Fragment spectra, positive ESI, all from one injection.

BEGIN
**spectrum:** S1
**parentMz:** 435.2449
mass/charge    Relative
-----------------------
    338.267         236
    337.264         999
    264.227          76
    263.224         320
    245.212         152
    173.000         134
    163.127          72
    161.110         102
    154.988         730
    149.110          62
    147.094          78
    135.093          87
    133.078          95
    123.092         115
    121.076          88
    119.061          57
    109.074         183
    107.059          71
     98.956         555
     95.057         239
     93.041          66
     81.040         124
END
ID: Small ions: 123.092 C7H11N2+, 121.076 C7H9N2+, 119.061 C7H7N2+. Observed at 304 s.

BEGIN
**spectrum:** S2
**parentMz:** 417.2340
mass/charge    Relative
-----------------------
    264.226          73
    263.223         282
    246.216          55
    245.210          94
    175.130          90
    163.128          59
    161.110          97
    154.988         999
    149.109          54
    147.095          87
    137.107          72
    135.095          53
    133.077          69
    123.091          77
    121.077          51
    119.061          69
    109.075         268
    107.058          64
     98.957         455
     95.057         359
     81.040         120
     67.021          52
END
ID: Small ions: 137.107 C8H13N2+, 119.061 C7H7N2+. Observed at 304 s.

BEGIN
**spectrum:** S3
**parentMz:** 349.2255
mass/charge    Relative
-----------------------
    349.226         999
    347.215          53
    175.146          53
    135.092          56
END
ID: Ion formula probably C21H30N2NaO+. Observed at 315 s.
Candidates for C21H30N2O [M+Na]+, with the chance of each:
- Bunaftine, CCCCN(CCN(CC)CC)C(=O)c1cccc2ccccc12 34%
- not listed 66%
Assigned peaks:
- m/z 349.226 C21H30N2NaO+ (precursor)
- m/z 135.092 C8H11N2+

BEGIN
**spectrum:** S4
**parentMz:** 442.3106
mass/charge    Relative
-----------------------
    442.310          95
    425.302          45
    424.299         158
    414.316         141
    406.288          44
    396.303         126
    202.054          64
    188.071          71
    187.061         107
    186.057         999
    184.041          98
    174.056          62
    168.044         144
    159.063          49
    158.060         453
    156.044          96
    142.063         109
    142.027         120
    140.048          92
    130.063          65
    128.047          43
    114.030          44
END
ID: Neutral losses: H2O to 424.299, CO to 414.316, CH2O2 to 396.303. Observed at 317 s.

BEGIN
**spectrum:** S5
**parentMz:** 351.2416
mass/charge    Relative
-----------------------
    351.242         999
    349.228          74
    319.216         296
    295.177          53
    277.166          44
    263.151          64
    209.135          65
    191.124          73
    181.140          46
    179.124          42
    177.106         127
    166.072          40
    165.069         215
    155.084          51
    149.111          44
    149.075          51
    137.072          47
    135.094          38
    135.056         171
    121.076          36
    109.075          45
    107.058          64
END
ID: Ion formula probably C23H31N2O+. A better scan would help confirm this. Observed at 318 s.

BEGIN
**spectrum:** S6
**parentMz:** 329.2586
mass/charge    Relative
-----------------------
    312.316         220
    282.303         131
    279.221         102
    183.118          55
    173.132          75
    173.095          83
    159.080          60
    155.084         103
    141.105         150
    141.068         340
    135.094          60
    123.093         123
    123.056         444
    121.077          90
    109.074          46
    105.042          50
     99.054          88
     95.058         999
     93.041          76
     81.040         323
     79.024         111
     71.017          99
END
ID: Ion formula probably C21H33N2O+. A better scan would help confirm this. Much of the strong signal is not assigned to this ion. Observed at 319 s.

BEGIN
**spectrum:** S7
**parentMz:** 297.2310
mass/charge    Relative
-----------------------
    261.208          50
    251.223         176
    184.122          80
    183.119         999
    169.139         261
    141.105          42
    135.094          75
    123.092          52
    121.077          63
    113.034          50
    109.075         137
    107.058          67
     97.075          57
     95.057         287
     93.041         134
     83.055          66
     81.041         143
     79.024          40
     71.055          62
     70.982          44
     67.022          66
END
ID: Small ions: 123.092 C7H11N2+, 97.075 C5H9N2+. Observed at 323 s.

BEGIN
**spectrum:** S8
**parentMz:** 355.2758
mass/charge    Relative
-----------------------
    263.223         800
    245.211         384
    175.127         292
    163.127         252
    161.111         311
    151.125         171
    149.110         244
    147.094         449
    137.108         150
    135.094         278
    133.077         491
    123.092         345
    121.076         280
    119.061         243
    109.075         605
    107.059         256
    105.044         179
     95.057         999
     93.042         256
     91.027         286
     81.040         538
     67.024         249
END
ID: Small ions: 137.108 C8H13N2+, 123.092 C7H11N2+, 121.076 C7H9N2+, 119.061 C7H7N2+, 105.044 C6H5N2+. Observed at 344 s.

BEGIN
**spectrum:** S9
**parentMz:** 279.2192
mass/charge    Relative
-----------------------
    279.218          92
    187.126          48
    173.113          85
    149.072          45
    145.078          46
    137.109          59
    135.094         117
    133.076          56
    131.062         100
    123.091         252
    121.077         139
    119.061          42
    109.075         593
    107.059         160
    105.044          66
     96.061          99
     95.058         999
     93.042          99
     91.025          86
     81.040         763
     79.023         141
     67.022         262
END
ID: Small ions: 133.076 C8H9N2+, 123.091 C7H11N2+. Observed at 346 s.

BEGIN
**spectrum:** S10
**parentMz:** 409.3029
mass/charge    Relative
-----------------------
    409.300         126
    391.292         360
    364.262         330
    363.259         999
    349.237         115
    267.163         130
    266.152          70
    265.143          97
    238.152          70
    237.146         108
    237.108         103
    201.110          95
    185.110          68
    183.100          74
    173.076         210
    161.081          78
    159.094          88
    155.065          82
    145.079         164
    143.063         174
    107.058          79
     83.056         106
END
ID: Neutral losses: H2O to 391.292, C2H6O to 363.259. Observed at 349 s.

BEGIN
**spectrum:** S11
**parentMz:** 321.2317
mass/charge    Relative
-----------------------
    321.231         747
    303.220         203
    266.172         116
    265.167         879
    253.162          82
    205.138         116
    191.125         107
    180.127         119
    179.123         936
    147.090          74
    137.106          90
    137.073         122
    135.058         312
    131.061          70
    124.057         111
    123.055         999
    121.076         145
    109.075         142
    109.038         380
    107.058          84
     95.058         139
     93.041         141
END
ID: Neutral losses: H2O to 303.220. Small ions: 131.061 C8H7N2+, 121.076 C7H9N2+. Observed at 357 s.

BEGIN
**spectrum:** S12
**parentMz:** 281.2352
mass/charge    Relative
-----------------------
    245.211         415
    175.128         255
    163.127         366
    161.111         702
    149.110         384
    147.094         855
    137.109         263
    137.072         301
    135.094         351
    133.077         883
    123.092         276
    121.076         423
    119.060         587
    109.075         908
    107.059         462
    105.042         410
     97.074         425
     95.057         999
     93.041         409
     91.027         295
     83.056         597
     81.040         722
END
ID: Small ions: 123.092 C7H11N2+, 121.076 C7H9N2+. Observed at 360 s.

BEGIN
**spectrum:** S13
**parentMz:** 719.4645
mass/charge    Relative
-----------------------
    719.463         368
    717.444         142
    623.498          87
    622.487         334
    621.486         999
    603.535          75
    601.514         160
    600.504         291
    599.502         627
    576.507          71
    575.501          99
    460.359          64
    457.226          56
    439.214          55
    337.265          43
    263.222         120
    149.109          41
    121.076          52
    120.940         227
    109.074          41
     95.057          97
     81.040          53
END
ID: Ion formula probably C39H69NaO8P+. Observed at 376 s.
Assigned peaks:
- m/z 719.463 C39H69NaO8P+ (precursor)
- m/z 623.498 C39H68NaO4+ loss of HO4P
- m/z 621.486 C39H66NaO4+ loss of H3PO4
- m/z 599.502 C37H68NaO4+ loss of C2HO4P
- m/z 263.222 C14H31O4+

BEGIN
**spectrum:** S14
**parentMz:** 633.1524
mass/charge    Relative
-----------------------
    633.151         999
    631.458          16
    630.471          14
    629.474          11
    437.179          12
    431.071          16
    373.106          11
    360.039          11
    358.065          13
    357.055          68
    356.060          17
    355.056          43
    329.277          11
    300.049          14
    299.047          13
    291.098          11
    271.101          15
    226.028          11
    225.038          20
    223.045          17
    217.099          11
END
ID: Tentative formulas, best first: C35H25N2O10+ 0.09. Observed at 395 s.

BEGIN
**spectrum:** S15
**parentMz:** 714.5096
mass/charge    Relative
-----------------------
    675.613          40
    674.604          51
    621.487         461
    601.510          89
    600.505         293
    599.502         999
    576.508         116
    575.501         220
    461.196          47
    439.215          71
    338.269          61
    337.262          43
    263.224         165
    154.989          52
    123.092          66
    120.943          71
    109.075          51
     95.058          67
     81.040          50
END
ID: Likely the lipid PE 34:3 (C39H72NO8P, [M+H]+). A better scan would help confirm this. Observed at 399 s.
Assigned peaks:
- m/z 621.487 C34H70O7P+ loss of C5H3NO
- m/z 575.501 C37H67O4+ loss of C2H6NO4P
- m/z 338.269 C20H36NO3+
- m/z 263.224 C17H29NO+•
- m/z 154.989 C6H4O3P+

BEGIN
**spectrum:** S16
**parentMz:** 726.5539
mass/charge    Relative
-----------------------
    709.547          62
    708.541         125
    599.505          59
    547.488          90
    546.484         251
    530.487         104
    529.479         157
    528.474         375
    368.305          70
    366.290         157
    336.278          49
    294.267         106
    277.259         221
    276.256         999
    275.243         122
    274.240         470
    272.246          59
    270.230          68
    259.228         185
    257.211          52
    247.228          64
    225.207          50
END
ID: Ion formula probably C41H76NO9+. A better scan would help confirm this. Observed at 407 s.

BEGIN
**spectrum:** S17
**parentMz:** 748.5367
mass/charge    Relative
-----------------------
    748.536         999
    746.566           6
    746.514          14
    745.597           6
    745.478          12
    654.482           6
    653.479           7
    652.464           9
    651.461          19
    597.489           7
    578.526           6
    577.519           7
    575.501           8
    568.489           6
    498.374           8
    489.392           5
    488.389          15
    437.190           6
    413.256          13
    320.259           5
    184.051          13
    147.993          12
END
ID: Ion formula probably C41H75NNaO9+. Another ion of the same compound would help confirm this. Observed at 408 s.

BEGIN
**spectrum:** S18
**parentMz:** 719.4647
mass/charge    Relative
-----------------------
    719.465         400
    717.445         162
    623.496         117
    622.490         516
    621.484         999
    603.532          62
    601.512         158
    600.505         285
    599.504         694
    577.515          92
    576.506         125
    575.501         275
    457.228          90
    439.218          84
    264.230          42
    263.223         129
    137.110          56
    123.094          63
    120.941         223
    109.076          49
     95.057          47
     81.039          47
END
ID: Ion formula probably C39H69NaO8P+. Observed at 411 s.
Assigned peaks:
- m/z 719.465 C39H69NaO8P+ (precursor)
- m/z 622.490 C39H67NaO4+•
- m/z 621.484 C39H66NaO4+ loss of H3PO4
- m/z 599.504 C37H68NaO4+ loss of C2HO4P
- m/z 263.223 C14H31O4+

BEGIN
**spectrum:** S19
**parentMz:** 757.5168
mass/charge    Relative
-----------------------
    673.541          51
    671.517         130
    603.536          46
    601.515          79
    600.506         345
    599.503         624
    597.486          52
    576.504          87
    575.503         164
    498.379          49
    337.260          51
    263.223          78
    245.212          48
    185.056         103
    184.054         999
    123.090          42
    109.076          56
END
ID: Neutral losses: C3H2O3 to 671.517. Small ions: 109.076 C6H9N2+. Observed at 421 s.

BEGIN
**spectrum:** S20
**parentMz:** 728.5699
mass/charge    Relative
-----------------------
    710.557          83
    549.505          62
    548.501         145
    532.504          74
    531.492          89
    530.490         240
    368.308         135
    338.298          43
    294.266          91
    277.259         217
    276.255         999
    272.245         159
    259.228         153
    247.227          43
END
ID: Ion formula probably C41H78NO9+. A better scan would help confirm this. Observed at 427 s.

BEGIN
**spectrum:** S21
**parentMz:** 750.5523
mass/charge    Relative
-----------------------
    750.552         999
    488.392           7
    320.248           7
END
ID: Likely formula C41H77NO9 ([M+Na]+, ion C41H77NNaO9+). Class: Sphingolipids. A better scan would help confirm this. Observed at 427 s.
Assigned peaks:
- m/z 750.552 C41H77NNaO9+ (precursor)
- m/z 488.392 C27H54NO6+

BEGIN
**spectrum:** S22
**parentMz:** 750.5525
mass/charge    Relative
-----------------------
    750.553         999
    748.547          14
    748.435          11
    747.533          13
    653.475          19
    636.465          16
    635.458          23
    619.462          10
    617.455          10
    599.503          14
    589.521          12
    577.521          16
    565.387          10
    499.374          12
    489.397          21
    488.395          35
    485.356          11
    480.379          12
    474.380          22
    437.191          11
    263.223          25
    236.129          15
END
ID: Ion formula probably C43H76NO9+. A better scan would help confirm this. Observed at 428 s.
Assigned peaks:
- m/z 750.553 C43H76NO9+ (precursor)
- m/z 653.475 C41H65O6+ loss of C2H11NO3
- m/z 636.465 C40H62NO5+ loss of C3H14O4
- m/z 617.455 C41H61O4+ loss of C2H15NO5
- m/z 599.503 C39H67O4+ loss of C4H9NO5
- m/z 577.521 C37H69O4+ loss of C6H7NO5
- m/z 488.395 C27H54NO6+
- m/z 480.379 C29H52O5+•
- m/z 474.380 C26H52NO6+
- m/z 263.223 C17H29NO+•
- m/z 236.129 C13H18NO3+

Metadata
Species named by the depositors: Several mushrooms species
Mass spectrometer: impact HD
Setting: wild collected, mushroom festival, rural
Extract: methanol
Material: mushroom fruiting body tissue
Dataset: Mount Pisgah Mushrooms 2019 Samples
Tags: Mushrooms, Mount Pisgah
